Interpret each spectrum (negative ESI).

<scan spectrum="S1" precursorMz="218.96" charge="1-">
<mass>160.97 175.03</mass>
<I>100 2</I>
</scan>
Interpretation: Best ion formula, uncertain: C8H5Cl2O3-. Retention 43.0 min. Collision energy 35.

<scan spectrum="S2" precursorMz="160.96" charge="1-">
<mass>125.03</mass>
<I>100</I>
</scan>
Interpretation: Best ion formula, uncertain: C6H3Cl2O-. Possibly formed in the source. Retention 43.0 min. Collision energy 35.

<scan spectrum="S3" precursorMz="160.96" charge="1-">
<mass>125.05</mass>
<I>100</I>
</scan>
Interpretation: Best ion formula, uncertain: C6H3Cl2O-. Possibly formed in the source. Retention 43.0 min. Collision energy 35.

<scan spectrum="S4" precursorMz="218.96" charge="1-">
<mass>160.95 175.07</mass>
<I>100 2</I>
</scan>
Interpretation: Best ion formula, uncertain: C8H5Cl2O3-. A better scan would help confirm this. Retention 43.0 min. Collision energy 35.

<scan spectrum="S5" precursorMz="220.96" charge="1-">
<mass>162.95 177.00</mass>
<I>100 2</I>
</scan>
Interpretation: The ion is C8H5Cl2O3-. What was isolated is the M+2 isotope of that ion. Retention 43.0 min. Collision energy 35.

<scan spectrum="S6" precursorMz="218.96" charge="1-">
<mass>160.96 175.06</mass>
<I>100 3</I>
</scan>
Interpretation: The ion is C8H5Cl2O3-. A better scan would help confirm this. Retention 43.0 min. Collision energy 35.

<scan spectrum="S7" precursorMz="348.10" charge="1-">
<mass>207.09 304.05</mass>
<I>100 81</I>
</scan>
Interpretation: Tentatively Ampicillin, CC1(C)SC2C(NC(=O)C(N)c3ccccc3)C(=O)N2C1C(=O)O or a related isomer (C16H19N3O4S, [M-H]-). A better scan would help confirm this. Retention 43.0 min. Collision energy 35.
Candidates for C16H19N3O4S [M-H]-, with the chance of each: Ampicillin, CC1(C)SC2C(NC(=O)C(N)c3ccccc3)C(=O)N2C1C(=O)O: 0.56; CC1(C)SC2CN(NC(=O)Cc3ccccc3)C(=O)N2C1C(=O)O: 0.06; Penicillin T, CC1(C)SC2C(NC(=O)Cc3ccc(N)cc3)C(=O)N2C1C(=O)O: 0.06; cephradine, CC1=C(C(=O)O)N2C(=O)C(NC(=O)C(N)C3=CCC=CC3)C2SC1: 0.04; not listed: 0.28

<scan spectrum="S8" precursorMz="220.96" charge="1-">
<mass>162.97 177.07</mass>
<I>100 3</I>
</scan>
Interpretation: The ion is C8H5Cl2O3-. What was isolated is the M+2 isotope of that ion. Retention 43.0 min. Collision energy 35.

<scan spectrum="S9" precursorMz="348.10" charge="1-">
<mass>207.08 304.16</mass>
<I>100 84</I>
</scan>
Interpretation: Best ion formula, uncertain: C16H18N3O4S-. A better scan would help confirm this. Retention 43.0 min. Collision energy 35.

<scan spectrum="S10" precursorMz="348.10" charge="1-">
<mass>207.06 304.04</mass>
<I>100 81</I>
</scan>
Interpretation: Tentatively Ampicillin, CC1(C)SC2C(NC(=O)C(N)c3ccccc3)C(=O)N2C1C(=O)O or a related isomer (C16H19N3O4S, [M-H]-). A better scan would help confirm this. Retention 43.1 min. Collision energy 35.
Candidates for C16H19N3O4S [M-H]-, with the chance of each: Ampicillin, CC1(C)SC2C(NC(=O)C(N)c3ccccc3)C(=O)N2C1C(=O)O: 0.56; CC1(C)SC2CN(NC(=O)Cc3ccccc3)C(=O)N2C1C(=O)O: 0.06; Penicillin T, CC1(C)SC2C(NC(=O)Cc3ccc(N)cc3)C(=O)N2C1C(=O)O: 0.06; cephradine, CC1=C(C(=O)O)N2C(=O)C(NC(=O)C(N)C3=CCC=CC3)C2SC1: 0.04; not listed: 0.28

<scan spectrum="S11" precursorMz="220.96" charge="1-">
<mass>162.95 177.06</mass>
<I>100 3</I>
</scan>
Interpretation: The ion is C8H5Cl2O3-. What was isolated is the M+2 isotope of that ion. Retention 43.0 min. Collision energy 35.

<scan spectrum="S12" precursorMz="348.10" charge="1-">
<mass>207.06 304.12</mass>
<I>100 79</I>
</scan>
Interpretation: Tentatively Ampicillin, CC1(C)SC2C(NC(=O)C(N)c3ccccc3)C(=O)N2C1C(=O)O or a related isomer (C16H19N3O4S, [M-H]-). A better scan would help confirm this. Retention 42.9 min. Collision energy 35.
Candidates for C16H19N3O4S [M-H]-, with the chance of each: Ampicillin, CC1(C)SC2C(NC(=O)C(N)c3ccccc3)C(=O)N2C1C(=O)O: 0.56; CC1(C)SC2CN(NC(=O)Cc3ccccc3)C(=O)N2C1C(=O)O: 0.06; Penicillin T, CC1(C)SC2C(NC(=O)Cc3ccc(N)cc3)C(=O)N2C1C(=O)O: 0.06; cephradine, CC1=C(C(=O)O)N2C(=O)C(NC(=O)C(N)C3=CCC=CC3)C2SC1: 0.04; not listed: 0.28

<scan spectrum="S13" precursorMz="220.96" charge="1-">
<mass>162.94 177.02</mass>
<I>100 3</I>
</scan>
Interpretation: The ion is C8H5Cl2O3-. What was isolated is the M+2 isotope of that ion. Retention 43.0 min. Collision energy 35.

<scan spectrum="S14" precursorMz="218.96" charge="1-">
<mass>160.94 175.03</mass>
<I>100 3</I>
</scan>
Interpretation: Best ion formula, uncertain: C8H5Cl2O3-. Retention 43.1 min. Collision energy 35.

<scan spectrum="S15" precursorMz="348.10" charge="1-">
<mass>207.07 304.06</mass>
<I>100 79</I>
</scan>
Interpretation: Tentatively Ampicillin, CC1(C)SC2C(NC(=O)C(N)c3ccccc3)C(=O)N2C1C(=O)O or a related isomer (C16H19N3O4S, [M-H]-). A better scan would help confirm this. Retention 43.0 min. Collision energy 35.
Candidates for C16H19N3O4S [M-H]-, with the chance of each: Ampicillin, CC1(C)SC2C(NC(=O)C(N)c3ccccc3)C(=O)N2C1C(=O)O: 0.56; CC1(C)SC2CN(NC(=O)Cc3ccccc3)C(=O)N2C1C(=O)O: 0.06; Penicillin T, CC1(C)SC2C(NC(=O)Cc3ccc(N)cc3)C(=O)N2C1C(=O)O: 0.06; cephradine, CC1=C(C(=O)O)N2C(=O)C(NC(=O)C(N)C3=CCC=CC3)C2SC1: 0.04; not listed: 0.28

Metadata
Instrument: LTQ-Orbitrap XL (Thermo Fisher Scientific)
Run details: blank injection
Title: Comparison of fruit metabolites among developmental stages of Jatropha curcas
